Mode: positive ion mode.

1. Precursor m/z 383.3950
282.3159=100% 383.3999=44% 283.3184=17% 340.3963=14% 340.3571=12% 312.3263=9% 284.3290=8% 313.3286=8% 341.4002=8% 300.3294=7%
Likely formula C24H50N2O ([M+H]+, ion C24H51N2O+). Retention time: 572 s.
Chance of each structure for C24H50N2O [M+H]+: CCCCCCCCCCCCCCCCCCNCCCCNC(C)=O 0.44; none of these 0.56
Peak formulas, by exact mass: 383.3999 precursor; 340.3963 C23H50N+ (HNCO lost); 340.3571 C22H46NO+ (C2H5N lost); 312.3263 C20H42NO+ (C4H9N lost); 300.3294 C19H42NO+ (C5H9N lost); 282.3159 C19H40N+

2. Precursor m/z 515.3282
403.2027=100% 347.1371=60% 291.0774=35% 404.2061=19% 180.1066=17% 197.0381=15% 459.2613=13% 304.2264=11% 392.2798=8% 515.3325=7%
Likely formula C31H47O4P ([M+H]+, ion C31H48O4P+). Retention time: 495 s.
Chance of each structure for C31H47O4P [M+H]+: CC(=O)CP(=O)(Oc1ccc(C(C)(C)C)cc1C(C)(C)C)Oc1ccc(C(C)(C)C)cc1C(C)(C)C (in silico) 0.06; CC(C)(C)c1cc2c(c(C(C)(C)C)c1)OP(=O)(O)Oc1c(cc(C(C)(C)C)cc1C(C)(C)C)CCC2 0.06; none of these 0.88
Peak formulas, by exact mass: 515.3325 precursor; 403.2027 C23H32O4P+; 291.0774 C15H16O4P+

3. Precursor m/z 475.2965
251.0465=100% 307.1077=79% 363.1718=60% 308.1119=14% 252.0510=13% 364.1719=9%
Likely formula C28H43O4P ([M+H]+, ion C28H44O4P+). Retention time: 539 s.
Chance of each structure for C28H43O4P [M+H]+: bis(2,4-ditert-butylphenyl) hydrogen phosphate, CC(C)(C)c1ccc(OP(=O)(O)Oc2ccc(C(C)(C)C)cc2C(C)(C)C)c(C(C)(C)C)c1 0.30; bis(2,6-ditert-butylphenyl) hydrogen phosphate, CC(C)(C)c1cccc(C(C)(C)C)c1OP(=O)(O)Oc1c(C(C)(C)C)cccc1C(C)(C)C 0.07; CC(C)(C)CC(C)(C)c1ccc(OP(=O)(O)Oc2ccc(C(C)(C)CC(C)(C)C)cc2)cc1 0.04; bis(3,5-ditert-butylphenyl) hydrogen phosphate, CC(C)(C)c1cc(OP(=O)(O)Oc2cc(C(C)(C)C)cc(C(C)(C)C)c2)cc(C(C)(C)C)c1 0.03; none of these 0.56
Peak formulas, by exact mass: 363.1718 C20H28O4P+; 251.0465 C12H12O4P+

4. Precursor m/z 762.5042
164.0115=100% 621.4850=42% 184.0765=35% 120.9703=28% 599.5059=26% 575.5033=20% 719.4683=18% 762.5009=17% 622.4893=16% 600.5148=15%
Tentative composition C41H74NNaO8P+. Retention time: 731 s.
Peak formulas, by exact mass: 762.5009 precursor; 719.4683 C39H69NaO8P+ (C2H5N lost); 621.4850 C39H66NaO4+; 184.0765 C12H10NO+; 120.9703 C2H2O4P+

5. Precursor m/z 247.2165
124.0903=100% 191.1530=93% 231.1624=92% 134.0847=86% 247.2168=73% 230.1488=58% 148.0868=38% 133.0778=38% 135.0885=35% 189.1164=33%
Tentative composition C16H27N2+. A better scan would help confirm this. Retention time: 405 s.

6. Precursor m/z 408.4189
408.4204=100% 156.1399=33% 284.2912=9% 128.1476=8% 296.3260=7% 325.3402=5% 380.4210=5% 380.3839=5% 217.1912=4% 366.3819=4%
Low-mass fragments fit 156.1399 C9H18NO+. Candidate ion formulas, none certain: C27H54NO+, score 0.15. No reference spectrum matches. Retention time: 572 s.

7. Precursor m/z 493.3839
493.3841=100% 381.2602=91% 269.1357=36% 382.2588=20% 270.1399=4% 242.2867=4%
Candidate ion formulas, none certain: C25H53N2O7+, score 0.14. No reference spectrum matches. Retention time: 566 s.

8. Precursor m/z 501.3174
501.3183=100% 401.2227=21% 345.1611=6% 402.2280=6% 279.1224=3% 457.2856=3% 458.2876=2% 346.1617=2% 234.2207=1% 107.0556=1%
Candidate ion formulas, none certain: C25H45N2O8+, score 0.10. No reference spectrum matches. Retention time: 482 s.

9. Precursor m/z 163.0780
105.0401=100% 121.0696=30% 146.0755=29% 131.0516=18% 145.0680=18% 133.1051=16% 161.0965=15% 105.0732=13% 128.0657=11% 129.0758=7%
Mass differences fit H2O to 145.0680, CH4O to 131.0516. No confident formula. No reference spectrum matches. Retention time: 374 s.

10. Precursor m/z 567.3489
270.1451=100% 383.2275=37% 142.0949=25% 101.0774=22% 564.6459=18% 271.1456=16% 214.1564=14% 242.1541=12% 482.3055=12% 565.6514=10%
No confident formula. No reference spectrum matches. Retention time: 381 s.

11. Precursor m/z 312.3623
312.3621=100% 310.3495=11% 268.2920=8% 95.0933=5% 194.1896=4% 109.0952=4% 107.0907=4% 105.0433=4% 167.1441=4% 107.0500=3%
Tentative composition C21H46N+. Retention time: 434 s.

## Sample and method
Organism: Trachymyrmex septentrionalis
Instrument: impact
Run details: material: ant; extract: dichloromethane-methanol 2:1; treatment: Trichoderma sp. JKS1879
Data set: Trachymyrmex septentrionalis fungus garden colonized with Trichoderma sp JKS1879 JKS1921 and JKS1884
Keywords: Fungus garden, Trichoderma
Repository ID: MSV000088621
